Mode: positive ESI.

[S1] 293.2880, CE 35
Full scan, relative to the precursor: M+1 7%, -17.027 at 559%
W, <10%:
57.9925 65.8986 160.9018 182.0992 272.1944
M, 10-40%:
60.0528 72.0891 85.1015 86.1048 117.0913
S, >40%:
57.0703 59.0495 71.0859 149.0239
Ion C16H38NO3+, likely [M+NH4]+ of C16H34O3; structure open. The selected precursor is its M+1 isotope peak. Estimated probability 0.89. RT 19.5 min.

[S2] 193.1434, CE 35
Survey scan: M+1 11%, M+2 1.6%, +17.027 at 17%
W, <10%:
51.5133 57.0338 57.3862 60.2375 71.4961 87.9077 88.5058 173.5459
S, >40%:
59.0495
Ion formula probably C9H21O4+. Estimated probability 0.89. RT 19.4 min.
Structure candidates for C9H20O4 [M+H]+, most likely first: 2-[2-(2-hydroxypropoxy)propoxy]propan-1-ol, CC(O)COC(C)COC(C)CO 30%; 3-[3-(3-hydroxypropoxy)propoxy]propan-1-ol, OCCCOCCCOCCCO 8%; CC(CO)OCCCOCCCO (in silico) 3%; something else 59%

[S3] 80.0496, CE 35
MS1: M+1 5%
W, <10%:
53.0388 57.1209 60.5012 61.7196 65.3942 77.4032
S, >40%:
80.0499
Ion formula C5H6N+; adduct and structure open. A better scan would help confirm this. RT 19.4 min.

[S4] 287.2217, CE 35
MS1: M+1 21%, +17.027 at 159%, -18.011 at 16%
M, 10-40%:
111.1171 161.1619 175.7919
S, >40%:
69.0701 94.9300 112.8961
[M+H]+ of C16H30O4, probably 2,2,4-Trimethyl-1,3-pentadienol diisobutyrate, CC(C)C(=O)OCC(C)(C)C(OC(=O)C(C)C)C(C)C. Some main peaks are unassigned, so the spectrum may be mixed. RT 19.5 min.

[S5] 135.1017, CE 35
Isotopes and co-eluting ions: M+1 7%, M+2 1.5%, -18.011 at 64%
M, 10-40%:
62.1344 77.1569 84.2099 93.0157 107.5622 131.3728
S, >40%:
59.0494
Ion formula C6H15O3+; adduct and structure open. A better scan would help confirm this. Some main peaks are unassigned, so the spectrum may be mixed. RT 19.5 min.

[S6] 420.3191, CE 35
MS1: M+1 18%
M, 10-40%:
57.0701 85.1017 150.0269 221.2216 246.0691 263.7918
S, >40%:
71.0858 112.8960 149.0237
Tentatively Diisononyl phthalate, CC(C)CCCCCCOC(=O)c1ccccc1C(=O)OCCCCCCC(C)C or a related isomer (C26H42O4, [M+H]+). Likely class: Benzene and substituted derivatives. The selected precursor is its M+1 isotope peak. Estimated probability 0.54. RT 19.4 min.

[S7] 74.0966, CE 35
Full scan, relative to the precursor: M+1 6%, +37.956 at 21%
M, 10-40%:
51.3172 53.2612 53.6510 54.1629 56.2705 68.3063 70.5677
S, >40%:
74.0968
Ion formula probably C4H12N+. A better scan would help confirm this. RT 19.4 min.

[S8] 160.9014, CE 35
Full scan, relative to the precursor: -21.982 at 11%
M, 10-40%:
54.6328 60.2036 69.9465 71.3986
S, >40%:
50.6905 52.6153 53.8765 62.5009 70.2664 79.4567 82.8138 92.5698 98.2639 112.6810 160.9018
Likely inorganic or metal-containing ion. A better scan would help confirm this. Estimated probability 0.78. RT 19.4 min.

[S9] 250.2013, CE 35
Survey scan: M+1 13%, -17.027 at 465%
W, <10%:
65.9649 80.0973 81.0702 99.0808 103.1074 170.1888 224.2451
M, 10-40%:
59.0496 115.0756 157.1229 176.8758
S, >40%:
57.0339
Ion formula probably C12H28NO4+. Estimated probability 0.67. RT 19.4 min.
Structure candidates for C12H24O4 [M+NH4]+, most likely first: C=CCOCC(C)OCC(C)OCC(C)O 31%; 2-[2-(2-prop-2-enoxypropoxy)propoxy]propan-1-ol, C=CCOC(C)COC(C)COC(C)CO 5%; something else 64%

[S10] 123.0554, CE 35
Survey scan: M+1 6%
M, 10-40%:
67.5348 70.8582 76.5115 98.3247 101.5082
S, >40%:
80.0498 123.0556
Ion formula C6H7N2O+; adduct and structure open. A better scan would help confirm this. RT 19.4 min.

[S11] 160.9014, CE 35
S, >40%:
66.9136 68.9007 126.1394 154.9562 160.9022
Likely inorganic or metal-containing ion. Estimated probability 0.65. RT 19.5 min.

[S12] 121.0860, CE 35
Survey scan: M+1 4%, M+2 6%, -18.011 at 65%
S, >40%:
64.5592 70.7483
Ion formula probably C5H13O3+. A better scan would help confirm this. RT 19.5 min.

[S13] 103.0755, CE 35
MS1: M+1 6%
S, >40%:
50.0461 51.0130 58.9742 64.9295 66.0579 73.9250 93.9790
Ion formula probably C5H11O2+. Possibly formed in the source. Some main peaks are unassigned, so the spectrum may be mixed. RT 19.4 min.

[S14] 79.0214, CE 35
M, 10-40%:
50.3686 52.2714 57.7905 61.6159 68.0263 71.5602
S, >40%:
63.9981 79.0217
Ion formula C2H7OS+; adduct and structure open. Estimated probability 0.99. RT 19.4 min.
Structure candidates for C2H6OS [M+H]+, most likely first: Dimethyl sulfoxide, C[S+](C)[O-] 11%; 2-Mercaptoethanol, OCCS 6%; something else 83%

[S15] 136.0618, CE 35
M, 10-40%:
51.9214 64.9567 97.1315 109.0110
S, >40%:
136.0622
Ion formula probably C5H6N5+. The spectrum may be mixed. RT 19.5 min.

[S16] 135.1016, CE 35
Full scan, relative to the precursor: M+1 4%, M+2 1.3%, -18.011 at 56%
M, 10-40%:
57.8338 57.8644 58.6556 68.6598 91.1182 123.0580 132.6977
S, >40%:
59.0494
Ion C6H15O3+, likely [M+H]+ of C6H14O3; structure open. Some main peaks are unassigned, so the spectrum may be mixed. RT 19.4 min.

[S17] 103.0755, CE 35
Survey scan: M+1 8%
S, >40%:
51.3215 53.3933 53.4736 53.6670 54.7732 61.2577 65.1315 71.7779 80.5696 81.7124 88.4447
Ion formula C5H11O2+; adduct and structure open. A better scan would help confirm this. Some main peaks are unassigned, so the spectrum may be mixed. RT 19.5 min.

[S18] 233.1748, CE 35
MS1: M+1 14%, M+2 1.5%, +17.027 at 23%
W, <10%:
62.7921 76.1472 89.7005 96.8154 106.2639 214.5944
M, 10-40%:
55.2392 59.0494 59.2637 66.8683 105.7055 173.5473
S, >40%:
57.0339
Ion formula C12H25O4+; adduct and structure open. Estimated probability 0.99. RT 19.4 min.

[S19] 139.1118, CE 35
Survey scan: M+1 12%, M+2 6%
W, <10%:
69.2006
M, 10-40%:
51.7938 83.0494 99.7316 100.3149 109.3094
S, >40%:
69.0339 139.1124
Tentatively Isophorone, CC1=CC(=O)CC(C)(C)C1 or a related isomer (C9H14O, [M+H]+). Estimated probability 0.56. RT 19.5 min.
Structure candidates for C9H14O [M+H]+, most likely first: Isophorone, CC1=CC(=O)CC(C)(C)C1 24%; 2-pentylfuran, CCCCCc1ccco1 6%; CC#CC(=O)CC(C)CC (in silico) 3%; something else 67%

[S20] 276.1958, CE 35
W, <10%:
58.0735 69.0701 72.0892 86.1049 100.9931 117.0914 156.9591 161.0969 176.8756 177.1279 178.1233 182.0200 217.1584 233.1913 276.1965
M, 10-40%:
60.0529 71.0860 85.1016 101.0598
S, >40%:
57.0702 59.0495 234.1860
Ion C17H26NO2+, likely [M+H]+ of C17H25NO2; structure open. Estimated probability 0.72. The spectrum may be mixed. RT 19.5 min.

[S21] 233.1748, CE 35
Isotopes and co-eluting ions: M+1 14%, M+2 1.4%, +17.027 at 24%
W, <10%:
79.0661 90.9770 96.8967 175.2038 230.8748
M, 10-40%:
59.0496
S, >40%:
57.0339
Ion formula probably C12H25O4+. Estimated probability 0.88. RT 19.3 min.
Structure candidates, most likely first: CC(O)COC(C)COCC(C)OCC(C)O as [M+H-H2O]+ 4%; Tetrapropylene glycol, CC(O)COC(C)COC(C)COC(C)CO as [M+H-H2O]+ 4%; CC=COCC(C)OCC(C)OCC(C)O as [M+H]+ 3%; something else 89%

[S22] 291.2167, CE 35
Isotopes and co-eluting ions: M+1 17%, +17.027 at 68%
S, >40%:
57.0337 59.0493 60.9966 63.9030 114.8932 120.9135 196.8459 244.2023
Ion formula probably C15H31O5+. Some main peaks are unassigned, so the spectrum may be mixed. RT 19.4 min.

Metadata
Species: Vibrio cholerae
MS platform: Thermo Fusion Orbitrap
Sample: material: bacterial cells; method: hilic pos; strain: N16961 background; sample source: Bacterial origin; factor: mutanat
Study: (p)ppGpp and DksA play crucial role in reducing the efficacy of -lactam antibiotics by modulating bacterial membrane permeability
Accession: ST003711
